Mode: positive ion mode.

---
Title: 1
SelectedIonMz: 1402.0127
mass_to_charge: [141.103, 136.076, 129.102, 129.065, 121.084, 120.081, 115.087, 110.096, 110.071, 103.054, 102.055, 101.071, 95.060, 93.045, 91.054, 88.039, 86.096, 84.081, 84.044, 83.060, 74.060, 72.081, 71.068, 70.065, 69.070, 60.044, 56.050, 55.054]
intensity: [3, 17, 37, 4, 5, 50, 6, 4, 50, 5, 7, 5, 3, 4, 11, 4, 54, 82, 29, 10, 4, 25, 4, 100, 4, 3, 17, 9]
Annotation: Low-mass fragments fit 129.102 C6H13N2O+, 120.081 C8H10N+, 110.071 C5H8N3+, 86.096 C5H12N+, 84.081 C5H10N+, 84.044 C4H6NO+, 72.081 C4H10N+, 70.065 C4H8N+. RT 293 s.

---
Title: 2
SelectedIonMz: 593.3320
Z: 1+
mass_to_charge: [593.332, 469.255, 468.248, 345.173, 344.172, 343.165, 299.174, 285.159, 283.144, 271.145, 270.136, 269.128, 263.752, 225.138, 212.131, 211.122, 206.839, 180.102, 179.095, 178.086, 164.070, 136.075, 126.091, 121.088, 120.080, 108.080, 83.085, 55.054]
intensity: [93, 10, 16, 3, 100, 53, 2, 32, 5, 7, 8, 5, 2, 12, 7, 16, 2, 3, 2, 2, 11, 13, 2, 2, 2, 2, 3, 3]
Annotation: Main product ions: 468.248 C26H34N3O5+, 343.165 C19H23N2O4+, 285.159 C17H21N2O2+, 211.122 C14H15N2+. Likely formula C33H44N4O6 ([M+H]+, ion C33H45N4O6+). RT 291 s.
Structure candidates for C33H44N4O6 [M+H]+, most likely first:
- 17% CCC1=C(C)C(CC2=NC(=Cc3[nH]c(CC4NC(=O)C(C)C4CC)c(C)c3CCC(=O)O)C(CCC(=O)O)=C2C)NC1=O (in silico)
- 83% none of these

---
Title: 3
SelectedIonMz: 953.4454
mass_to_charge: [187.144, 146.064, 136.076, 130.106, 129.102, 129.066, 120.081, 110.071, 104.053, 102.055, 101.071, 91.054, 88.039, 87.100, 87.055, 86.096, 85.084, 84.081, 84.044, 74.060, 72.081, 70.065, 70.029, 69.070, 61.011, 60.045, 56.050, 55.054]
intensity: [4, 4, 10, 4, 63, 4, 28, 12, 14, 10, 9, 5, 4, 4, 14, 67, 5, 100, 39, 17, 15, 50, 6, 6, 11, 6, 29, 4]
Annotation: Low-mass fragments fit 129.102 C6H13N2O+, 120.081 C8H10N+, 86.096 C5H12N+, 84.081 C5H10N+, 84.044 C4H6NO+, 74.060 C3H8NO+, 70.065 C4H8N+, 56.050 C3H6N+. RT 289 s.

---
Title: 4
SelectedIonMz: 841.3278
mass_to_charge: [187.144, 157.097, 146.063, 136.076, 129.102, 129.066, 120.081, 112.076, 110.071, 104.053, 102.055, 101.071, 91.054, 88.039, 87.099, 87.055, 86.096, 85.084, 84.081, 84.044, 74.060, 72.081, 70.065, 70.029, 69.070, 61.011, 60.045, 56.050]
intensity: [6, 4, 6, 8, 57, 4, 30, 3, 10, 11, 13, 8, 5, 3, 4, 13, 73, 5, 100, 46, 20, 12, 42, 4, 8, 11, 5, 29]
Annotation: Low-mass fragments fit 129.102 C6H13N2O+, 120.081 C8H10N+, 86.096 C5H12N+, 84.081 C5H10N+, 84.044 C4H6NO+, 74.060 C3H8NO+, 70.065 C4H8N+, 56.050 C3H6N+. RT 285 s.

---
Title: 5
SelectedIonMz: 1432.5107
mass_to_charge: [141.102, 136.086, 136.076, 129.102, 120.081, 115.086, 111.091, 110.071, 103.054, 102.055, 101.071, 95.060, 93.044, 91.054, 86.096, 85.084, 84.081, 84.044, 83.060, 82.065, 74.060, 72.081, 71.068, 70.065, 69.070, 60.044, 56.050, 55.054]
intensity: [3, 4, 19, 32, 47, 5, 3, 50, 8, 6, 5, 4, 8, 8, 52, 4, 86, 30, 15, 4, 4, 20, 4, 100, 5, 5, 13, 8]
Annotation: Low-mass fragments fit 129.102 C6H13N2O+, 120.081 C8H10N+, 110.071 C5H8N3+, 86.096 C5H12N+, 84.081 C5H10N+, 84.044 C4H6NO+, 72.081 C4H10N+, 70.065 C4H8N+. RT 296 s.

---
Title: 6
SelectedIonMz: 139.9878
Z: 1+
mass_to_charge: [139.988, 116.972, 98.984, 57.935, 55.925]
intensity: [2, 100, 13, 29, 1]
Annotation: Likely inorganic or metal-containing ion. RT 291 s.

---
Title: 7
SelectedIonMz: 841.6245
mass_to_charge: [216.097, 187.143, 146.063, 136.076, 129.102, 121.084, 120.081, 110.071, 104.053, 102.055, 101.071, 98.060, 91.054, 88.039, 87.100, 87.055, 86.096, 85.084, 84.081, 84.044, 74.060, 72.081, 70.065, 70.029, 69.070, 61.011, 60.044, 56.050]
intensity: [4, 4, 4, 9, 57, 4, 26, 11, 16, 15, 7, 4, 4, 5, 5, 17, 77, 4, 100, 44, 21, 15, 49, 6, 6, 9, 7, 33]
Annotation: Low-mass fragments fit 129.102 C6H13N2O+, 120.081 C8H10N+, 86.096 C5H12N+, 84.081 C5H10N+, 84.044 C4H6NO+, 74.060 C3H8NO+, 70.065 C4H8N+, 56.050 C3H6N+. RT 285 s.

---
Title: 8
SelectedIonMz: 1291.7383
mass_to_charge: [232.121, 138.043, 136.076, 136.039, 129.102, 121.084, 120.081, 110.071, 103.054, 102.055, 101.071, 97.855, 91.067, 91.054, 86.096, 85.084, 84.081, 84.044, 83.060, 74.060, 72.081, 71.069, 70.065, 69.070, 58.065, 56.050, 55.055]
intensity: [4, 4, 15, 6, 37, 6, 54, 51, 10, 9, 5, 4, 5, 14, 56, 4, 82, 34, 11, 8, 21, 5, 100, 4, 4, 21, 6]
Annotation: Low-mass fragments fit 129.102 C6H13N2O+, 120.081 C8H10N+, 110.071 C5H8N3+, 86.096 C5H12N+, 84.081 C5H10N+, 84.044 C4H6NO+, 70.065 C4H8N+, 56.050 C3H6N+. RT 293 s.

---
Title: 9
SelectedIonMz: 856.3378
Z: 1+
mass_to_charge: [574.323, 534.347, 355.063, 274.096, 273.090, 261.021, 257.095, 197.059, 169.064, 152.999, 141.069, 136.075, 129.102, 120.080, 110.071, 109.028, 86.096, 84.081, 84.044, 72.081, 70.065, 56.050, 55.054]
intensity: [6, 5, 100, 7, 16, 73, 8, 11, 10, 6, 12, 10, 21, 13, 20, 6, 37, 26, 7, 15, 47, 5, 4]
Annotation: Low-mass fragments fit 141.069 C11H9+, 129.102 C6H13N2O+, 120.080 C8H10N+, 110.071 C5H8N3+, 86.096 C5H12N+, 84.081 C5H10N+, 72.081 C4H10N+, 70.065 C4H8N+. RT 284 s.

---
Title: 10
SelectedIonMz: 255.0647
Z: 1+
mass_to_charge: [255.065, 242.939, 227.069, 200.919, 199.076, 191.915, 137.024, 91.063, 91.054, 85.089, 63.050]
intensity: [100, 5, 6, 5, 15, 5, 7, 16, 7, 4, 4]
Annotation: Fragment formulas: 137.024 C7H5O3+, 91.054 C7H7+. The ion is C15H11O4+. Possibly formed in the source. RT 288 s.

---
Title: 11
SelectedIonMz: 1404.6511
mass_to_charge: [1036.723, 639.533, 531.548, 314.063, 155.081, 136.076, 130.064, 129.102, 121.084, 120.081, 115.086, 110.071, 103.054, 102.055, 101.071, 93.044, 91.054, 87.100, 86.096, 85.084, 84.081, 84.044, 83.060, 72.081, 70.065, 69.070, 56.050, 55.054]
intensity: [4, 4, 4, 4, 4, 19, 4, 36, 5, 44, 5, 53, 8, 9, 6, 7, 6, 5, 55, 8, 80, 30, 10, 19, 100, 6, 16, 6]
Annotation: Low-mass fragments fit 136.076 C8H10NO+, 129.102 C6H13N2O+, 120.081 C8H10N+, 110.071 C5H8N3+, 86.096 C5H12N+, 84.081 C5H10N+, 84.044 C4H6NO+, 70.065 C4H8N+. RT 295 s.

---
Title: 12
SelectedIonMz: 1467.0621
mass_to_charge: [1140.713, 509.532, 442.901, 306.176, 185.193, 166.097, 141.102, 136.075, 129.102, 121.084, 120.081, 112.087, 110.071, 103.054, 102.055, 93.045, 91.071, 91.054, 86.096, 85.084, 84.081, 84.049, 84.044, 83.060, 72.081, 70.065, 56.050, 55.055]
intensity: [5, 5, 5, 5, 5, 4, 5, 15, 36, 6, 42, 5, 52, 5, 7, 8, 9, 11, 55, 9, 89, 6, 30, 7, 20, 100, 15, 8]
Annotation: Low-mass fragments fit 129.102 C6H13N2O+, 120.081 C8H10N+, 110.071 C5H8N3+, 86.096 C5H12N+, 84.081 C5H10N+, 84.044 C4H6NO+, 72.081 C4H10N+, 70.065 C4H8N+. RT 295 s.

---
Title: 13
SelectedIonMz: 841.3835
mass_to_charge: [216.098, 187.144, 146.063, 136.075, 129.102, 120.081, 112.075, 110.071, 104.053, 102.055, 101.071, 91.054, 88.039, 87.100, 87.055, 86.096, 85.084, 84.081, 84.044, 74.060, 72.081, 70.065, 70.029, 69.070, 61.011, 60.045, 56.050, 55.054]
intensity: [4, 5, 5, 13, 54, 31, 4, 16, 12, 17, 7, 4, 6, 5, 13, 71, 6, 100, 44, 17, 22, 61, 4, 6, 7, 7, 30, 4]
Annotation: Low-mass fragments fit 129.102 C6H13N2O+, 120.081 C8H10N+, 86.096 C5H12N+, 84.081 C5H10N+, 84.044 C4H6NO+, 72.081 C4H10N+, 70.065 C4H8N+, 56.050 C3H6N+. RT 292 s.

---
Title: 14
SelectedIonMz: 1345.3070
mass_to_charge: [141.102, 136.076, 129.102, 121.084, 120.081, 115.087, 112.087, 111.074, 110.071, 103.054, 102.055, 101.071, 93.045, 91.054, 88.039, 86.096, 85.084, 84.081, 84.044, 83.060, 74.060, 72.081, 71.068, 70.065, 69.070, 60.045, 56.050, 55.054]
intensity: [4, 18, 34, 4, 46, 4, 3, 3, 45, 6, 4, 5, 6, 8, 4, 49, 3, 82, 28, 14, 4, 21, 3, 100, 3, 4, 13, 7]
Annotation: Low-mass fragments fit 129.102 C6H13N2O+, 120.081 C8H10N+, 110.071 C5H8N3+, 86.096 C5H12N+, 84.081 C5H10N+, 84.044 C4H6NO+, 72.081 C4H10N+, 70.065 C4H8N+. RT 296 s.

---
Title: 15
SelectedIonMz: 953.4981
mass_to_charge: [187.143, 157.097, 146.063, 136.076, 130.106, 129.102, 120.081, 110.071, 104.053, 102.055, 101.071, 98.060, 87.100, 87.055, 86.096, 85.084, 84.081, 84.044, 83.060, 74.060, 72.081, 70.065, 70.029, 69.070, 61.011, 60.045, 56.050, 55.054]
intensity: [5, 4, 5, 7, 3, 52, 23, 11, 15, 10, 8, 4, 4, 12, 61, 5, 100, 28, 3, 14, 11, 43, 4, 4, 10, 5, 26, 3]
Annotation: Low-mass fragments fit 129.102 C6H13N2O+, 120.081 C8H10N+, 86.096 C5H12N+, 84.081 C5H10N+, 84.044 C4H6NO+, 74.060 C3H8NO+, 70.065 C4H8N+, 56.050 C3H6N+. RT 284 s.

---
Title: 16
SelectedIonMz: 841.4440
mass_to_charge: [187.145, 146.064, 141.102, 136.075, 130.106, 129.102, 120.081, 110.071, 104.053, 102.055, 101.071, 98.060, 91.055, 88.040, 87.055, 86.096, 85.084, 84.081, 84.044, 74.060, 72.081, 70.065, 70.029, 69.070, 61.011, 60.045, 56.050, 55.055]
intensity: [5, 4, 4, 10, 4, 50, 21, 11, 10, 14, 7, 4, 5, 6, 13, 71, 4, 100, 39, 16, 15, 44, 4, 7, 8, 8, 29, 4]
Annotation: Tentative composition C41H61N8O11+. This ion alone may not settle the call. RT 288 s.

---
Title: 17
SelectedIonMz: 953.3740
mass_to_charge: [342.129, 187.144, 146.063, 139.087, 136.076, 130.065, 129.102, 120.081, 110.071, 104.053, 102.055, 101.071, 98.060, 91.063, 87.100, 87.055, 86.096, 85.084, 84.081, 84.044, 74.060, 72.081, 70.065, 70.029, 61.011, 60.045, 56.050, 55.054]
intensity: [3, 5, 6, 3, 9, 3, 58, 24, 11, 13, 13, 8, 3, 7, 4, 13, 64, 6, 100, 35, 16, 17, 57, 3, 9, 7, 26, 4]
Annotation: Low-mass fragments fit 129.102 C6H13N2O+, 120.081 C8H10N+, 86.096 C5H12N+, 84.081 C5H10N+, 84.044 C4H6NO+, 72.081 C4H10N+, 70.065 C4H8N+, 56.050 C3H6N+. RT 289 s.

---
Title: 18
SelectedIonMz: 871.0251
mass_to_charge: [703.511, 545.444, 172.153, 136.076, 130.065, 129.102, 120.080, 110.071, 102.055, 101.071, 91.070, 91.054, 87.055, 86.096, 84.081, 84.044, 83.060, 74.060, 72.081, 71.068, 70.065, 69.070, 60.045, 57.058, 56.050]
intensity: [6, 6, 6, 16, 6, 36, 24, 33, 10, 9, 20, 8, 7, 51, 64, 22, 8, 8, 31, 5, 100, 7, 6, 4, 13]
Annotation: Low-mass fragments fit 129.102 C6H13N2O+, 120.080 C8H10N+, 110.071 C5H8N3+, 86.096 C5H12N+, 84.081 C5H10N+, 84.044 C4H6NO+, 72.081 C4H10N+, 70.065 C4H8N+. RT 295 s.

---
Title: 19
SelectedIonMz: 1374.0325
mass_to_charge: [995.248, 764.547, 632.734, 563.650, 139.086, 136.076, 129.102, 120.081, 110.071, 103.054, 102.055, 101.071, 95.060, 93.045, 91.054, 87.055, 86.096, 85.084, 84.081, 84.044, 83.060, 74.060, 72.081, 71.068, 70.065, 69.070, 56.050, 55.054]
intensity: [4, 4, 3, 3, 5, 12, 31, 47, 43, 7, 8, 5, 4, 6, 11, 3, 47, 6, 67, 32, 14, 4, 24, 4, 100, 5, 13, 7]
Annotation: Low-mass fragments fit 129.102 C6H13N2O+, 120.081 C8H10N+, 110.071 C5H8N3+, 86.096 C5H12N+, 84.081 C5H10N+, 84.044 C4H6NO+, 72.081 C4H10N+, 70.065 C4H8N+. RT 296 s.

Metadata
Organism or sample type: Mus musculus
Acquired on: Q Exactive
Preparation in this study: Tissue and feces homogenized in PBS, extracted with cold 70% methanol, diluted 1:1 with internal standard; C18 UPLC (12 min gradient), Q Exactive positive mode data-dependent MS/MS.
Material: gallbladder
Extract: 70% methanol
Data set: BAAT knockout mouse metabolome
Accession: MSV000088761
